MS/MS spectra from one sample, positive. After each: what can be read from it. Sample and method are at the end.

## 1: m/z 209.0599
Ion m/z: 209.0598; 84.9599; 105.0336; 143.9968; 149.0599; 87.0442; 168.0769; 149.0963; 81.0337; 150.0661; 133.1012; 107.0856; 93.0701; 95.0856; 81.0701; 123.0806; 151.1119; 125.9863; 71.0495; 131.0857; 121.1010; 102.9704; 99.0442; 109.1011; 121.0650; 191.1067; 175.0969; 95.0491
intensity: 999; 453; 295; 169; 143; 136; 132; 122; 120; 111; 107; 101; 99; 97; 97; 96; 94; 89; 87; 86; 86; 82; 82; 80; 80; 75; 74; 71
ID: Likely calcium adduct ion: CaC8H13N2O2+. Elutes at 180 s.

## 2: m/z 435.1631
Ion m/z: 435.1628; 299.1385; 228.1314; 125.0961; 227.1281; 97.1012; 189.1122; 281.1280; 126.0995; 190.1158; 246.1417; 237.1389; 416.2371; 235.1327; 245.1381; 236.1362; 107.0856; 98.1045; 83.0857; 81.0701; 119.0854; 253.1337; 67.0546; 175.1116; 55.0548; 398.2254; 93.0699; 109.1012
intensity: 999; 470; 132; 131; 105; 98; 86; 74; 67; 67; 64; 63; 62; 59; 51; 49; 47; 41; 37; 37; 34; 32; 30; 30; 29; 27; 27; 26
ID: Tentative composition C20H28NaO9+. Another ion of the same compound would help confirm this. Elutes at 185 s.

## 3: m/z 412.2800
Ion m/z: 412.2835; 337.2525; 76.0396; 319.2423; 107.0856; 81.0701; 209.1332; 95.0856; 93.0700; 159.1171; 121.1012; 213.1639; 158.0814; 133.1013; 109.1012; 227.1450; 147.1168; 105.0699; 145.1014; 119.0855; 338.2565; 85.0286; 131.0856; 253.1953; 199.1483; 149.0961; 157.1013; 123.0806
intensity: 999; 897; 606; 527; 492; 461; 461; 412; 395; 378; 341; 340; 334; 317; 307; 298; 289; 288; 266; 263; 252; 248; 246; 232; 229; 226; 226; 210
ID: Small ions: 159.1171 C12H15+, 157.1013 C12H13+, 147.1168 C11H15+, 145.1014 C11H13+, 133.1013 C10H13+, 131.0856 C10H11+, 121.1012 C9H13+, 119.0855 C9H11+, 109.1012 C8H13+, 107.0856 C8H11+, 105.0699 C8H9+, 95.0856 C7H11+, 93.0700 C7H9+, 85.0286 C4H5O2+, 81.0701 C6H9+, 76.0396 C2H6NO2+. Formula: undetermined. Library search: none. Elutes at 180 s.

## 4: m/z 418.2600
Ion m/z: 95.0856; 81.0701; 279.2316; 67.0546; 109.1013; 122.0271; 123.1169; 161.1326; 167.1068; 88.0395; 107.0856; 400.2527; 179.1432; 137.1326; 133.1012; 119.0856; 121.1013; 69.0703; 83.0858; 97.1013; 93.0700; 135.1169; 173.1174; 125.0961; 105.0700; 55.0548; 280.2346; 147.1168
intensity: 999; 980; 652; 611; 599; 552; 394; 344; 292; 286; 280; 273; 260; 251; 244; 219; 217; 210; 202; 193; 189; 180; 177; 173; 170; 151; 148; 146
annotation: C7H11+; C6H9+; C18H31O2+; C5H7+; C8H13+; C3H8NO2S+; C9H15+; C12H17+; C10H15O2+; C3H6NO2+; C8H11+; C21H38NO4S+ (H2O lost); C12H19O+; C10H17+; C10H13+; C9H11+; C9H13+; C5H9+; C6H11+; C7H13+; C7H9+; C10H15+; C9H17O3+; C8H13O+; C8H9+; C4H7+; -; C11H15+
ID: Likely formula C21H39NO5S ([M+H]+, ion C21H40NO5S+). Elutes at 183 s.
Candidates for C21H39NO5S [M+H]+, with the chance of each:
CCCCCC(O)C(CC=CCCCCCCCC(=O)O)SCC(N)C(=O)O (in silico) (12%)
none of these (88%)

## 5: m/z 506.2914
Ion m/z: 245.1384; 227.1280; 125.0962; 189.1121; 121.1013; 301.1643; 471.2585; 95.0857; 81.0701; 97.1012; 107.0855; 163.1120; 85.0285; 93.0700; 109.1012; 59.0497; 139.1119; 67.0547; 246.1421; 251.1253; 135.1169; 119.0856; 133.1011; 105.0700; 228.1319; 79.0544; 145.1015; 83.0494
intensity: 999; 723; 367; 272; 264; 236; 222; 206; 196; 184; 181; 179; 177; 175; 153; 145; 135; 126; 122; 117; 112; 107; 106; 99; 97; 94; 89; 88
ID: Small ions: 145.1015 C11H13+, 135.1169 C10H15+, 133.1011 C10H13+, 121.1013 C9H13+, 119.0856 C9H11+, 109.1012 C8H13+, 107.0855 C8H11+, 105.0700 C8H9+, 97.1012 C7H13+, 95.0857 C7H11+, 93.0700 C7H9+, 85.0285 C4H5O2+, 81.0701 C6H9+, 79.0544 C6H7+, 67.0547 C5H7+, 59.0497 C3H7O+. Ranked ion formulas (unconfirmed): C28H44NO5S+ (96% of fragment height). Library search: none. Elutes at 184 s.

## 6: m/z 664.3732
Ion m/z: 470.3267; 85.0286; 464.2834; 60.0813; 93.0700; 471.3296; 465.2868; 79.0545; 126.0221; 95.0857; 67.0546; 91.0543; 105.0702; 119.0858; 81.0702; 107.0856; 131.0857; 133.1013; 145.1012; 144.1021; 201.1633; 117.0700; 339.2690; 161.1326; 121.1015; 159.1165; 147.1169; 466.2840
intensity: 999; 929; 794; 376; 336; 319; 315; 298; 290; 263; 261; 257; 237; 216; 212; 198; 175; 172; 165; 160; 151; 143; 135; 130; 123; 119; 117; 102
annotation: C29H44NO4+; C4H5O2+; C22H42NO9+; C3H10N+; C7H9+; -; -; C6H7+; -; C7H11+; C5H7+; C7H7+; C8H9+; C9H11+; C6H9+; C8H11+; C10H11+; C10H13+; C11H13+; C7H14NO2+; C15H21+; C9H9+; C24H35O+; C12H17+; C9H13+; C12H15+; C11H15+; C33H38O2+•
ID: Tentative composition C35H54NO11+. Elutes at 180 s.

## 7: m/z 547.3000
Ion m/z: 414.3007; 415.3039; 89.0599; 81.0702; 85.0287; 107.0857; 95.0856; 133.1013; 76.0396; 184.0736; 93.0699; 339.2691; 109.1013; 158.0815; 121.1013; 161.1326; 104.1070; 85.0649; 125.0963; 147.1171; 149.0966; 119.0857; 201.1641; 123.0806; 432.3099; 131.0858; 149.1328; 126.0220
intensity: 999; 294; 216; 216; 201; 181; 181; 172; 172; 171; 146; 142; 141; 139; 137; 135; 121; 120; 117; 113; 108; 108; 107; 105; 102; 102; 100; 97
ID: Small ions: 161.1326 C12H17+, 149.1328 C11H17+, 149.0966 C10H13O+, 147.1171 C11H15+, 133.1013 C10H13+, 131.0858 C10H11+, 121.1013 C9H13+, 119.0857 C9H11+, 109.1013 C8H13+, 107.0857 C8H11+, 104.1070 C5H14NO+, 95.0856 C7H11+, 93.0699 C7H9+, 89.0599 C4H9O2+, 85.0287 C4H5O2+, 81.0702 C6H9+, 76.0396 C2H6NO2+. Possible markers: 89.0599 (polyethylene glycol unit). Formula: undetermined. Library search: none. Elutes at 180 s.

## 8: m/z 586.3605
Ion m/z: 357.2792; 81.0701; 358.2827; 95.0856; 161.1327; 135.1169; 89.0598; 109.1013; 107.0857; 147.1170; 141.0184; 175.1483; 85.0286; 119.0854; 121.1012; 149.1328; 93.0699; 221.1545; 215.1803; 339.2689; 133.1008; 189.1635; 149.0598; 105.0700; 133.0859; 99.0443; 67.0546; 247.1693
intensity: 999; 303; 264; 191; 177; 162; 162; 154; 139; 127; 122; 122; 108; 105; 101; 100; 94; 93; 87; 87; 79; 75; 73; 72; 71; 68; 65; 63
annotation: C24H37O2+; C6H9+; -; C7H11+; C12H17+; C10H15+; C4H9O2+; C8H13+; C8H11+; C11H15+; C6H5O4+; C13H19+; C4H5O2+; C9H11+; C9H13+; C11H17+; C7H9+; C14H21O2+; C16H23+; -; C10H13+; C14H21+; C9H9O2+; C8H9+; C6H13O3+; C5H7O2+; C5H7+; C16H23O2+
ID: [M+NH4]+ of C30H48O10; a weak lead is hyodeoxycholate 6-O-(beta-glucuronate), CC(CCC(=O)O)C1CCC2C3CC(OC4OC(C(=O)O)C(O)C(O)C4O)C4CC(O)CCC4(C)C3CCC12C or something close to it. Likely class: Steroids and steroid derivatives. Elutes at 183 s.
Candidates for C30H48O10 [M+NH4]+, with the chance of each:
hyodeoxycholate 6-O-(beta-glucuronate), CC(CCC(=O)O)C1CCC2C3CC(OC4OC(C(=O)O)C(O)C(O)C4O)C4CC(O)CCC4(C)C3CCC12C (23%)
chenodeoxycholoyl-24-O-(beta-glucuronate), CC(CCC(=O)OC1OC(C(=O)O)C(O)C(O)C1O)C1CCC2C3C(O)CC4CC(O)CCC4(C)C3CCC12C (10%)
hyodeoxycholoyl-24-O-(beta-glucuronate), CC(CCC(=O)OC1OC(C(=O)O)C(O)C(O)C1O)C1CCC2C3CC(O)C4CC(O)CCC4(C)C3CCC12C (6%)
deoxycholic acid 3-glucuronide, CC(CCC(=O)O)C1CCC2C3CCC4CC(OC5OC(C(=O)O)C(O)C(O)C5O)CCC4(C)C3CC(O)C12C (6%)
none of these (55%)

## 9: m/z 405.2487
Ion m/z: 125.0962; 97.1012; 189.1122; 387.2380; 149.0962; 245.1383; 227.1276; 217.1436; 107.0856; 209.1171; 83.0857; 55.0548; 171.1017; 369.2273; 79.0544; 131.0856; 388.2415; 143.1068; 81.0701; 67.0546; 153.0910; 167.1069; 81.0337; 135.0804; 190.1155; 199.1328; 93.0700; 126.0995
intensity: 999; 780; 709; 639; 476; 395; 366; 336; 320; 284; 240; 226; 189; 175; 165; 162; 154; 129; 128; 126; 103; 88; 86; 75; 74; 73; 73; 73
annotation: C8H13O+; C7H13+; C9H17O4+; C20H35O7+ (H2O lost); C10H13O+; C12H21O5+; C12H19O4+; C11H21O4+; C8H11+; C12H17O3+; C6H11+; C4H7+; C9H15O3+; C20H33O6+ (2 H2O lost); C6H7+; C10H11+; -; C8H15O2+; C6H9+; C5H7+; C9H13O2+; C10H15O2+; C5H5O+; C9H11O+; -; C11H19O3+; C7H9+; -
ID: Tentative composition C20H37O8+. Elutes at 179 s.

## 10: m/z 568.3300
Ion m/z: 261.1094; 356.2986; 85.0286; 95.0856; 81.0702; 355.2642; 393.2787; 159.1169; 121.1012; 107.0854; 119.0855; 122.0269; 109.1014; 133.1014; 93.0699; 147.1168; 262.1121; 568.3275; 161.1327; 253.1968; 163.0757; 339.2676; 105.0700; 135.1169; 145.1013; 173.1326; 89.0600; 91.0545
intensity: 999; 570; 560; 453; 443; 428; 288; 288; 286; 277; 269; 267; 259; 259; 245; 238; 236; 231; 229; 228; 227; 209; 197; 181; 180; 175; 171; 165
annotation: -; C21H42NOS+; C4H5O2+; C7H11+; C6H9+; C24H35O2+; C27H37O2+; C12H15+; C9H13+; C8H11+; C9H11+; C3H8NO2S+; C8H13+; C10H13+; C7H9+; C11H15+; -; C30H50NO7S+ precursor; C12H17+; C19H25+; C10H11O2+; C24H35O+; C8H9+; C10H15+; C11H13+; C13H17+; -; C7H7+
ID: Tentative composition C30H50NO7S+. A better scan would help confirm this. Elutes at 181 s.

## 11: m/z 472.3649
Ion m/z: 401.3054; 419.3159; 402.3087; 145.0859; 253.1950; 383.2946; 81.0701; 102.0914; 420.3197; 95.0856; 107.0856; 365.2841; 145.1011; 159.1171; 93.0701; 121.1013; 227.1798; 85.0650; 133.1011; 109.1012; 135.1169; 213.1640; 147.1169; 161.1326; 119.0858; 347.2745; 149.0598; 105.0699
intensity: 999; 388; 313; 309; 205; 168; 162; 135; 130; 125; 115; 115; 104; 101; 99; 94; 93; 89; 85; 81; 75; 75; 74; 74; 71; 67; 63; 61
annotation: C26H41O3+ (H9NO3 lost); C26H43O4+ (2 H2O + NH3 lost); -; C7H13O3+; C19H25+; C26H39O2+ (H11NO4 lost); C6H9+; -; -; C7H11+; C8H11+; -; C11H13+; C12H15+; C7H9+; C9H13+; C17H23+; C5H9O+; C10H13+; C8H13+; C10H15+; C16H21+; C11H15+; C12H17+; C9H11+; -; C9H9O2+; C8H9+
ID: Likely formula C26H46O6 ([M+NH4]+, ion C26H50NO6+). Likely class: Steroids and steroid derivatives. Elutes at 178 s.
Candidates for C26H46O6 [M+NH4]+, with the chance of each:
27-Norcholestanehexol, CC(CCC(O)C(O)CO)C1CCC2C3C(O)CC4CC(O)CCC4(C)C3CC(O)C12C (44%)
none of these (56%)

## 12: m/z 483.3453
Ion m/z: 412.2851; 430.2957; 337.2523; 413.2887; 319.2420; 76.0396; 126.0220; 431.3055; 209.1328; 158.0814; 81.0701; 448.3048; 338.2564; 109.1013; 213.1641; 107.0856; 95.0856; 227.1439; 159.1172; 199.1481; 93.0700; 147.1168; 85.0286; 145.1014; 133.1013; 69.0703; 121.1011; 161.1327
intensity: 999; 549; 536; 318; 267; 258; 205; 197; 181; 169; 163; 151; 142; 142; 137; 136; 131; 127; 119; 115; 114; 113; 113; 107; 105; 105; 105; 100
annotation: C26H38NO3+ (H9NO3 lost); C26H40NO4+ (2 H2O + NH3 lost); C24H33O+; -; C24H31+; C2H6NO2+; -; C26H41NO4+•; C16H17+; C7H12NO3+; C6H9+; C26H42NO5+ (H2O + NH3 lost); -; C8H13+; C16H21+; C8H11+; C7H11+; C16H19O+; C12H15+; C15H19+; C7H9+; C11H15+; C4H5O2+; C11H13+; C10H13+; C5H9+; C9H13+; C12H17+
ID: Likely glycohyocholic acid, CC(CCC(=O)NCC(=O)O)C1CCC2C3C(O)C(O)C4CC(O)CCC4(C)C3CCC12C or a close isomer (C26H43NO6, [M+NH4]+). Likely class: Steroids and steroid derivatives. Elutes at 181 s.
Candidates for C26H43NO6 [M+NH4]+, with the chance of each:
glycohyocholic acid, CC(CCC(=O)NCC(=O)O)C1CCC2C3C(O)C(O)C4CC(O)CCC4(C)C3CCC12C (42%)
CC(CCC(=O)NCC(=O)O)C1CCC2C3(O)CCC4CC(O)CCC4(C)C3CC(O)C12C (6%)
CC(CCC(=O)NCC(=O)O)C1CCC2C3CC(O)C4(O)CC(O)CCC4(C)C3CCC12C (5%)
none of these (47%)

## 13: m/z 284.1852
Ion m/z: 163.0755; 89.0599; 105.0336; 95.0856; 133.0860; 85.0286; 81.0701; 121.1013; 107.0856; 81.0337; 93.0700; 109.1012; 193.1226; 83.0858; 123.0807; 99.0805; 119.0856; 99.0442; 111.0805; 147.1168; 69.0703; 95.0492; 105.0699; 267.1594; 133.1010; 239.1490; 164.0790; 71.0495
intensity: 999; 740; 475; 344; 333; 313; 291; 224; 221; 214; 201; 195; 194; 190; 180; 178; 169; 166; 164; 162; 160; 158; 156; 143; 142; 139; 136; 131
annotation: -; -; C7H5O+; C7H11+; -; C4H5O2+; C6H9+; C9H13+; C8H11+; C5H5O+; C7H9+; C8H13+; C12H17O2+ (C3H9NO2 lost); C6H11+; C8H11O+; C6H11O+; C9H11+; C5H7O2+; C7H11O+; C11H15+; C5H9+; C6H7O+; C8H9+; C15H23O4+ (NH3 lost); C10H13+; -; -; C4H7O+
ID: Likely formula C15H22O4 ([M+NH4]+, ion C15H26NO4+). A better scan would help confirm this. Elutes at 178 s.

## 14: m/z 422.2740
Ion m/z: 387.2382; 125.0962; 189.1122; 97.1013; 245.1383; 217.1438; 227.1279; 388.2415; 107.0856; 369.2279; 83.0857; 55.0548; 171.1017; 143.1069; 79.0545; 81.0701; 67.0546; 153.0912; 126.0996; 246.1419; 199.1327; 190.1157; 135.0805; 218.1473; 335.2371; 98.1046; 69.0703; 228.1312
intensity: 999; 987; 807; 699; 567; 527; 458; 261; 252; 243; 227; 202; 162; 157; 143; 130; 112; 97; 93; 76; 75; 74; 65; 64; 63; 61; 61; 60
annotation: C20H35O7+ (H2O + NH3 lost); C8H13O+; C9H17O4+; C7H13+; C12H21O5+; C11H21O4+; C12H19O4+; -; C8H11+; C20H33O6+ (2 H2O + NH3 lost); C6H11+; C4H7+; C9H15O3+; C8H15O2+; C6H7+; C6H9+; C5H7+; C9H13O2+; -; -; C11H19O3+; -; C9H11O+; -; -; -; C5H9+; -
ID: Tentative composition C20H40NO8+. A better scan would help confirm this. Elutes at 179 s.

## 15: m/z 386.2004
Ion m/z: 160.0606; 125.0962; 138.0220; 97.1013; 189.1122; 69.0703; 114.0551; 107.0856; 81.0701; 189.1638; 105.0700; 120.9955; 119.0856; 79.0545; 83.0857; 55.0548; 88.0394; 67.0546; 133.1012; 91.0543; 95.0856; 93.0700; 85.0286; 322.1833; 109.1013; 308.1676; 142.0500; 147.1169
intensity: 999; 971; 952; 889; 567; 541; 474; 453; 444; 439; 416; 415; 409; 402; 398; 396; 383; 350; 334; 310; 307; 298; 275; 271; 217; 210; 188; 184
annotation: C6H10NO4+; C8H13O+; C3H8NO3S+; C7H13+; C9H17O4+; C5H9+; C5H8NO2+; C8H11+; C6H9+; C14H21+; C8H9+; C3H5O3S+; C9H11+; C6H7+; C6H11+; C4H7+; C3H6NO2+; C5H7+; C10H13+; C7H7+; C7H11+; C7H9+; C4H5O2+; C18H28NO2S+ (CH2O2 + H2O lost); C8H13+; C17H26NO2S+ (C2H6O3 lost); C6H8NO3+; C11H15+
ID: Tentative composition C19H32NO5S+. Elutes at 180 s.

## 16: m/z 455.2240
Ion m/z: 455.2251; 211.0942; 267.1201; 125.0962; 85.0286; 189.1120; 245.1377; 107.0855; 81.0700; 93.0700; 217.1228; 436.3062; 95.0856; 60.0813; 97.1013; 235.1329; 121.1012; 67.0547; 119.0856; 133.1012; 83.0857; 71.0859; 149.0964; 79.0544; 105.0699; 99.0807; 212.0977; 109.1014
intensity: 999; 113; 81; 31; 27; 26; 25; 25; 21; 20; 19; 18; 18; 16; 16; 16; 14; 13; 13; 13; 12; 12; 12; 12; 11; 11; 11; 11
annotation: C21H36NaO9+ precursor; C9H16NaO4+; C12H20NaO5+; C8H13O+; C4H5O2+; C9H17O4+; -; C8H11+; C6H9+; C7H9+; C14H17O2+; -; C7H11+; -; C7H13+; C14H19O3+; C9H13+; C5H7+; C9H11+; C10H13+; C6H11+; C5H11+; C10H13O+; C6H7+; C8H9+; C6H11O+; -; C8H13+
ID: Tentative composition C21H36NaO9+. Elutes at 185 s.

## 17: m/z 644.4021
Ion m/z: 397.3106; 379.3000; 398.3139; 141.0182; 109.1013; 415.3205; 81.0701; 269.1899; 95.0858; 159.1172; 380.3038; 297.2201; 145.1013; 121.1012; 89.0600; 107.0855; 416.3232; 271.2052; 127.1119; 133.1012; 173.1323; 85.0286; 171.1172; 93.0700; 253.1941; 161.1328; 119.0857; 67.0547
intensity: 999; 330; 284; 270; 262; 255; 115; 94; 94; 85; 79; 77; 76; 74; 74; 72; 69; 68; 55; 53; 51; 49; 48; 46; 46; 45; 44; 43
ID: Likely formula C33H54O11 ([M+NH4]+, ion C33H58NO11+). Elutes at 184 s.

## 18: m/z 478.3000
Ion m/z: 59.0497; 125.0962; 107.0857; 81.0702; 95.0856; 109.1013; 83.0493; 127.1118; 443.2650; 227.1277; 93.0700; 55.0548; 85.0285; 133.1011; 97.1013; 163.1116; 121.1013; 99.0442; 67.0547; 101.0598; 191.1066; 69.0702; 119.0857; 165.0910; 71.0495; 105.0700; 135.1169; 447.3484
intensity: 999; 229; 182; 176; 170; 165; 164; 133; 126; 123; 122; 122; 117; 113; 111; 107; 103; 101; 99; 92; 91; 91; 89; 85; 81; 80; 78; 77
annotation: C3H7O+; C8H13O+; C8H11+; C6H9+; C7H11+; C8H13+; C5H7O+; C8H15O+; C23H39O8+ (H2O + NH3 lost); C12H19O4+; C7H9+; C4H7+; C4H5O2+; C10H13+; C7H13+; C11H15O+; C9H13+; C5H7O2+; C5H7+; C5H9O2+; C12H15O2+; C5H9+; C9H11+; C10H13O2+; C4H7O+; C8H9+; C10H15+; -
ID: Likely formula C23H40O9 ([M+NH4]+, ion C23H44NO9+). Elutes at 183 s.

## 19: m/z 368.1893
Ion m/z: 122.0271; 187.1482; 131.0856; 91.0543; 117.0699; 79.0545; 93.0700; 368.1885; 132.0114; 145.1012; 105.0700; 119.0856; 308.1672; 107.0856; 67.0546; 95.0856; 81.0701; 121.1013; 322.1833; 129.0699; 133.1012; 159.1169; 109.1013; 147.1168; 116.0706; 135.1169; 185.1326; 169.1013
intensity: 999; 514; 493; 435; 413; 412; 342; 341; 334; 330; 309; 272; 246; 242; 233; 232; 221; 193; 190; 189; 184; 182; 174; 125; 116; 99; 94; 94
annotation: C3H8NO2S+; C14H19+; C10H11+; C7H7+; C9H9+; C6H7+; C7H9+; C19H30NO4S+ precursor; C4H6NO2S+; C11H13+; C8H9+; C9H11+; C17H26NO2S+ (C2H4O2 lost); C8H11+; C5H7+; C7H11+; C6H9+; C9H13+; C18H28NO2S+ (CH2O2 lost); C10H9+; C10H13+; C12H15+; C8H13+; C11H15+; C5H10NO2+; C10H15+; C14H17+; C13H13+
ID: Likely formula C19H29NO4S ([M+H]+, ion C19H30NO4S+). Elutes at 185 s.

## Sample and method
Species: Homo sapiens
Mass spectrometer: Q Exactive
Run details: method: C18 reverse phase, positive ESI, Q Exactive; time: day 5; material: feces; extract: ethanol-water (9:1)
